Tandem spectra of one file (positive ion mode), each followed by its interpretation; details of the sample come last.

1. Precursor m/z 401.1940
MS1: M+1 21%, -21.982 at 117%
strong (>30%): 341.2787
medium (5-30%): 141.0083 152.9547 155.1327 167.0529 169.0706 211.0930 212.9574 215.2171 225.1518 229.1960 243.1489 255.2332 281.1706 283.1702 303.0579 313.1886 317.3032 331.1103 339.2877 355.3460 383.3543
Ion formula probably C21H30NaO6+. This ion alone may not settle the call. Some main peaks are unassigned, so the spectrum may be mixed. It comes off at 5257 s. Energy setting: 35.

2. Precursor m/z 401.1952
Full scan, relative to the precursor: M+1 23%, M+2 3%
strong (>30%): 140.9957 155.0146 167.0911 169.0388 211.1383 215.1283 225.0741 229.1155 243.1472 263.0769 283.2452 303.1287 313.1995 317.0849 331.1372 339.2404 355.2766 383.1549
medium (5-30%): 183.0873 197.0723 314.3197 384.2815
Unassigned. It comes off at 5266 s. Energy setting: 35.

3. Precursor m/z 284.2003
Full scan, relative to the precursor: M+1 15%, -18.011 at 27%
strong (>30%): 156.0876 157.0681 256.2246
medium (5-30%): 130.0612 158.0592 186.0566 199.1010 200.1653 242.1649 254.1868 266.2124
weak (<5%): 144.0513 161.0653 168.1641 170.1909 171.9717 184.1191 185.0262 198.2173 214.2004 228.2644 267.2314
Ion formula probably C19H26NO+. A better scan would help confirm this. Some main peaks are unassigned, so the spectrum may be mixed. It comes off at 5289 s. Energy setting: 35.

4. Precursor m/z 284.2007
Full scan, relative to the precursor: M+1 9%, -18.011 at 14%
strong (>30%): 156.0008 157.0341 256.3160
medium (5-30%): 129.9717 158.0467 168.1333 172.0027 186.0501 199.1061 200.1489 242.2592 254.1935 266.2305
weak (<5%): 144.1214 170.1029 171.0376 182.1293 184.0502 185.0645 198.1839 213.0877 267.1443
Ion formula probably C19H26NO+. A better scan would help confirm this. Some main peaks are unassigned, so the spectrum may be mixed. It comes off at 5297 s. Energy setting: 35.

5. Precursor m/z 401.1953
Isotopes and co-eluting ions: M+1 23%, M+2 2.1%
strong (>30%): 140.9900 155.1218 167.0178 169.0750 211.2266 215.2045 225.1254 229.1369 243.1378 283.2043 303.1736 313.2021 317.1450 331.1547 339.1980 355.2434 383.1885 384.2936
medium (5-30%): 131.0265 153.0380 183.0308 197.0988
Ion formula probably C23H29O6+. Some main peaks are unassigned, so the spectrum may be mixed. It comes off at 5297 s. Energy setting: 35.

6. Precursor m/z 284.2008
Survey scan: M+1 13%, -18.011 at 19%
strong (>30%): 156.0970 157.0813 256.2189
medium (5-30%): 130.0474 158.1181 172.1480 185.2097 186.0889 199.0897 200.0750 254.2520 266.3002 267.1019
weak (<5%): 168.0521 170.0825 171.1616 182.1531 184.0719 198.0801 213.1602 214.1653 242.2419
Ion formula probably C19H26NO+. A better scan would help confirm this. Some main peaks are unassigned, so the spectrum may be mixed. It comes off at 5323 s. Energy setting: 35.

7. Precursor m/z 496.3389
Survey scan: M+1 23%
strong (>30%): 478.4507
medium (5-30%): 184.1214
Ion formula probably C24H51NO7P+. A better scan would help confirm this. Some main peaks are unassigned, so the spectrum may be mixed. It comes off at 5331 s. Energy setting: 35.

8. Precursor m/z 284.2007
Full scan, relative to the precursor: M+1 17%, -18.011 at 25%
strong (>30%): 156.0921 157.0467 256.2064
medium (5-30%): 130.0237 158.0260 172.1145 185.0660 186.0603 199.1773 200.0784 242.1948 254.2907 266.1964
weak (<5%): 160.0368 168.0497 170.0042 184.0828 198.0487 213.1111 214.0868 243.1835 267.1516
Ion formula probably C19H26NO+. A better scan would help confirm this. Some main peaks are unassigned, so the spectrum may be mixed. It comes off at 5332 s. Energy setting: 35.

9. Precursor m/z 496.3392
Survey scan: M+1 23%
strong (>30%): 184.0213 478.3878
Ion formula probably C24H51NO7P+. A better scan would help confirm this. Some main peaks are unassigned, so the spectrum may be mixed. It comes off at 5335 s. Energy setting: 35.

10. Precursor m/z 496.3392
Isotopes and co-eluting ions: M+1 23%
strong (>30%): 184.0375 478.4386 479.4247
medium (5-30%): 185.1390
Ion formula probably C24H51NO7P+. A better scan would help confirm this. Some main peaks are unassigned, so the spectrum may be mixed. It comes off at 5336 s. Energy setting: 35.

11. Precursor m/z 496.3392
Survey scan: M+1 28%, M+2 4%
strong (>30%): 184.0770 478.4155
Ion formula probably C24H51NO7P+. A better scan would help confirm this. Some main peaks are unassigned, so the spectrum may be mixed. It comes off at 5339 s. Energy setting: 35.

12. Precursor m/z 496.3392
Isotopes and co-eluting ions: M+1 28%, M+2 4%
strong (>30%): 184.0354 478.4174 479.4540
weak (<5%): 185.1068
Ion formula probably C24H51NO7P+. A better scan would help confirm this. Some main peaks are unassigned, so the spectrum may be mixed. It comes off at 5340 s. Energy setting: 35.

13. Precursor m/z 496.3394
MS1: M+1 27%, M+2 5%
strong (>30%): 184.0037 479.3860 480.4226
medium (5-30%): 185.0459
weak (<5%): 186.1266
Ion formula probably C24H51NO7P+. Some main peaks are unassigned, so the spectrum may be mixed. It comes off at 5349 s. Energy setting: 35.

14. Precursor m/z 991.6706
strong (>30%): 478.4819 496.3810
medium (5-30%): 510.3857 599.4813 [C35H68O5P+]
weak (<5%): 419.1207
Ion formula probably C48H101N2O14P2+. This ion alone may not settle the call. (p = 0.64). It comes off at 5349 s. Energy setting: 35.

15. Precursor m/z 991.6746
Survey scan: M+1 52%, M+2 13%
strong (>30%): 478.4407 [C34H56N+] 496.4704 [C31H62NO3+]
medium (5-30%): 510.5779 599.4396 [C29H64N2O8P+]
Ion formula probably C48H101N2O14P2+. This ion alone may not settle the call. (p = 0.65). It comes off at 5354 s. Energy setting: 35.

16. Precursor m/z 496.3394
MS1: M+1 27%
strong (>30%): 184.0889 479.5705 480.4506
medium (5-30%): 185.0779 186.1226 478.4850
Ion formula probably C24H51NO7P+. A better scan would help confirm this. Some main peaks are unassigned, so the spectrum may be mixed. It comes off at 5354 s. Energy setting: 35.

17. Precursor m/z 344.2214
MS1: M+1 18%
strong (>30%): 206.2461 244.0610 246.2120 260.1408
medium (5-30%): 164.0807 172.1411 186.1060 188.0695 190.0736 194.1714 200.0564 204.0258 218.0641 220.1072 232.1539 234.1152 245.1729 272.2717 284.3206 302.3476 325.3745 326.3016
Ion formula probably C21H30NO3+. A better scan would help confirm this. Some main peaks are unassigned, so the spectrum may be mixed. It comes off at 5355 s. Energy setting: 35.

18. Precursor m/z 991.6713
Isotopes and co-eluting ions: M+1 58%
strong (>30%): 478.4411 [C34H56N+] 496.4069
medium (5-30%): 510.4722 599.3604 [C27H57N2O8P2+]
Tentatively the lipid LPC 16:0 (C24H50NO7P, [2M+H]+). This ion alone may not settle the call. (p = 0.60). It comes off at 5359 s. Energy setting: 35.

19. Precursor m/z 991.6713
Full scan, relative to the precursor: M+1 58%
strong (>30%): 478.4402 496.3833
medium (5-30%): 479.5429 497.4219 510.4425 599.4117 [C28H59N2O11+]
weak (<5%): 932.7158
Tentatively the lipid LPC 16:0 (C24H50NO7P, [2M+H]+). This ion alone may not settle the call. (p = 0.60). It comes off at 5360 s. Energy setting: 35.

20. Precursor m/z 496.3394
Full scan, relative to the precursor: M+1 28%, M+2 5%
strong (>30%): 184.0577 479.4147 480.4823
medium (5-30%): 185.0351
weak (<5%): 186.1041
Ion formula probably C24H51NO7P+. A better scan would help confirm this. Some main peaks are unassigned, so the spectrum may be mixed. It comes off at 5360 s. Energy setting: 35.

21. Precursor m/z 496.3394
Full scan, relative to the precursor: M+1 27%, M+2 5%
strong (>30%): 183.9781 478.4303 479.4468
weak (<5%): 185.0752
Ion formula probably C24H51NO7P+. A better scan would help confirm this. Some main peaks are unassigned, so the spectrum may be mixed. It comes off at 5365 s. Energy setting: 35.

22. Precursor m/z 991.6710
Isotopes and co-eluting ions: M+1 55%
strong (>30%): 478.4065 496.3846
medium (5-30%): 497.4921 [C32H65O3+] 510.4670 [C35H60NO+] 599.3521
weak (<5%): 479.4572 [C30H59N2O2+]
Tentatively the lipid LPC 16:0 (C24H50NO7P, [2M+H]+). This ion alone may not settle the call. (p = 0.65). It comes off at 5365 s. Energy setting: 35.

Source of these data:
Listed for the study as a whole: Petroselinum crispum, blank sample
Instrument: LTQ-FT (Thermo Fisher Scientific)
Sample: organism: Petroselinum crispum; treatment: cultivation shelf grown; tissue: root
Project: LC-MS analysis of parsley
